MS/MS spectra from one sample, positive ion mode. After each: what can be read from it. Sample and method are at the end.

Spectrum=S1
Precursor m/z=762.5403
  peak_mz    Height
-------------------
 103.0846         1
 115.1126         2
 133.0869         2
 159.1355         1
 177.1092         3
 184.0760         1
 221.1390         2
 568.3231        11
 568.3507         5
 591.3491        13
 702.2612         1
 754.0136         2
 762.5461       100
Low-mass fragments fit 133.0869 C6H13O3+, 115.1126 C7H15O+. Possible markers: 133.0869 (polyethylene glycol unit). No formula scored well. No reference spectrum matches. Retention 1.2 min.

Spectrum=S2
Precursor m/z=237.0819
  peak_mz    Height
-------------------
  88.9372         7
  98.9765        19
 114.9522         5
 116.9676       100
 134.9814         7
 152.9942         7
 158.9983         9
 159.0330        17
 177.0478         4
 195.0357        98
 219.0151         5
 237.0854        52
Probably not a sample metabolite as such: calcium adduct ion, CaC8H21O3S+. (p = 0.93). Retention 1.3 min.

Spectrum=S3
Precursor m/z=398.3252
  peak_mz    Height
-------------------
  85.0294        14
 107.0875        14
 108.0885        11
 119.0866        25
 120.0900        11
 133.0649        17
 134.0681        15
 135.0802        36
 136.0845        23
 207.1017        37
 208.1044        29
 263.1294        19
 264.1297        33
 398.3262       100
Tentative composition C23H44NO4+. Retention 1.3 min.

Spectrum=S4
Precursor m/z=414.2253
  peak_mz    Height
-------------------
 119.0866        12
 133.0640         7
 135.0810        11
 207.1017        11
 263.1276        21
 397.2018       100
Ion C24H32NO5+, likely [M+NH4]+ of C24H28O5; structure open. (p = 0.86). Retention 1.3 min.
Annotated peaks: 119.0866 C9H11+ | 135.0810 C9H11O+ | 207.1017 C12H15O3+ | 263.1276 C15H19O4+ | 397.2018 C24H29O5+ (NH3 lost)

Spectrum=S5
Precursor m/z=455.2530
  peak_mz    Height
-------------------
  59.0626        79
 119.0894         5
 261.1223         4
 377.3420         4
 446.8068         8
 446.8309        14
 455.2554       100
Composition C26H35N2O5+; not identified further. Another ion of the same compound would help confirm this. Retention 1.3 min.

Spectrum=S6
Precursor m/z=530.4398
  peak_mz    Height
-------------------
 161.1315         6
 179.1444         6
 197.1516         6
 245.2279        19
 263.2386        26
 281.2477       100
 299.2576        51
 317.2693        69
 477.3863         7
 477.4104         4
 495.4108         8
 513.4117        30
Ion C30H60NO6+, likely [M+NH4]+ of C30H56O6; structure open. (p = 0.84). Retention 1.3 min.
Annotated peaks: 179.1444 C12H19O+ | 245.2279 C18H29+ | 263.2386 C18H31O+ | 281.2477 C18H33O2+ | 299.2576 C18H35O3+ | 317.2693 C18H37O4+

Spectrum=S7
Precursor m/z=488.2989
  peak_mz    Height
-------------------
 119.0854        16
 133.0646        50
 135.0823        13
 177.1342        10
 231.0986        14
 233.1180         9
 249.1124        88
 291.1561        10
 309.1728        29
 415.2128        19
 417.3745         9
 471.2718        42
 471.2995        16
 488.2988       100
Tentative composition C28H42NO6+. (p = 0.89). Retention 1.4 min.
Annotated peaks: 119.0854 C9H11+ | 133.0646 C9H9O+ | 233.1180 C14H17O3+ | 249.1124 C14H17O4+ | 309.1728 C20H23NO2+• | 415.2128 C24H31O6+ (C4H11N lost) | 471.2995 C28H41NO5+• | 488.2988 C28H42NO6+ (precursor)

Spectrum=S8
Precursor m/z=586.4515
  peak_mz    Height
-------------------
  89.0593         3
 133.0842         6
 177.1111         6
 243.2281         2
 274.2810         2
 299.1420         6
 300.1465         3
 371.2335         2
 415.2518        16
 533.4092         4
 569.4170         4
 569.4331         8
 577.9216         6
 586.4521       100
Composition C29H64NO10+; not identified further. A better scan would help confirm this. Retention 1.4 min.

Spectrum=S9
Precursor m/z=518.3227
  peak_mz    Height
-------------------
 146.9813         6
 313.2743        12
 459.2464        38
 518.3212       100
Composition C24H50NNaO7P+; not identified further. Retention 1.6 min.

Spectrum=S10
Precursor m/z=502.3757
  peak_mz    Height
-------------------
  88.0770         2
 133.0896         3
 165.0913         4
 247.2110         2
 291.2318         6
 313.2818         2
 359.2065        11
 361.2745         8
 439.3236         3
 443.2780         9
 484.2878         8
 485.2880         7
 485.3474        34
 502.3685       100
Low-mass fragments fit 88.0770 C4H10NO+. No formula scored well. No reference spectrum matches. Retention 1.6 min.

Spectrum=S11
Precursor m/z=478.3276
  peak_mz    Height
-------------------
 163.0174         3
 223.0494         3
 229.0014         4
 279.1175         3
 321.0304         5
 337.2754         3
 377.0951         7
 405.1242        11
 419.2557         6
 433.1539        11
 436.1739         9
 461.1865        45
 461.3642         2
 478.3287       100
Composition C24H49NO6P+; not identified further. Another ion of the same compound would help confirm this. Retention 1.8 min.

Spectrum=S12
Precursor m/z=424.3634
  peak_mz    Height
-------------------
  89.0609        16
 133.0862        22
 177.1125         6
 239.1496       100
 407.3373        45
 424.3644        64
Likely Laureth-5, CCCCCCCCCCCCOCCOCCOCCOCCOCCO or a close isomer (C22H46O6, [M+NH4]+). (p = 0.78). Retention 1.8 min.
Chance of each structure for C22H46O6 [M+NH4]+: Laureth-5, CCCCCCCCCCCCOCCOCCOCCOCCOCCO, p=0.78 | CCCCCCCCCCC(C)OCCOCCOCCOCCOCCO, p=0.04 | other, p=0.18
Annotated peaks: 239.1496 C10H23O6+ | 407.3373 C22H47O6+ (NH3 lost) | 424.3644 C22H50NO6+ (precursor)

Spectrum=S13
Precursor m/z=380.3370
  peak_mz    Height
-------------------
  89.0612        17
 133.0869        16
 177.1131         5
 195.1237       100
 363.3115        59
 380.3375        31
Likely 3,6,9,12-Tetraoxatetracosan-1-ol, CCCCCCCCCCCCOCCOCCOCCOCCO or a close isomer (C20H42O5, [M+NH4]+). Class: Organooxygen compounds. (p = 0.79). Retention 1.9 min.
Chance of each structure for C20H42O5 [M+NH4]+: 3,6,9,12-Tetraoxatetracosan-1-ol, CCCCCCCCCCCCOCCOCCOCCOCCO, p=0.79 | 2-[2-[2-[2-(3-methylundecoxy)ethoxy]ethoxy]ethoxy]ethanol, CCCCCCCCC(C)CCOCCOCCOCCOCCO, p=0.04 | other, p=0.17
Annotated peaks: 195.1237 C8H19O5+ | 363.3115 C20H43O5+ (NH3 lost) | 380.3375 C20H46NO5+ (precursor)

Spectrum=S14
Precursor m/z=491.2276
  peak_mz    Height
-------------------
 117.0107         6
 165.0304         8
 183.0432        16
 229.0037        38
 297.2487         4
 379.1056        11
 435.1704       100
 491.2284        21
Tentative composition C23H41O7P2+. Class: Benzene and substituted derivatives. (p = 0.59). Retention 1.9 min.
Annotated peaks: 229.0037 C5H11O6P2+ | 379.1056 C15H25O7P2+ | 435.1704 C19H33O7P2+ (C4H8 lost) | 491.2284 C23H41O7P2+ (precursor)

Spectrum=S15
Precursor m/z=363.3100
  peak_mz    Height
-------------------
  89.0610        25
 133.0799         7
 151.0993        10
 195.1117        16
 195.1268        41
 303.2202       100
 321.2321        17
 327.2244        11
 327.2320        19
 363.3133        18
Tentative composition C20H43O5+. A better scan would help confirm this. Some main peaks are unassigned, so the spectrum may be mixed. Retention 1.9 min.

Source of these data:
Sample origin: Homo sapiens
Treatment: aromatase inhibitor therapy
Time: 3 months
Clinical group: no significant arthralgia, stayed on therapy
Method: positive mode
Material: serum
Dataset: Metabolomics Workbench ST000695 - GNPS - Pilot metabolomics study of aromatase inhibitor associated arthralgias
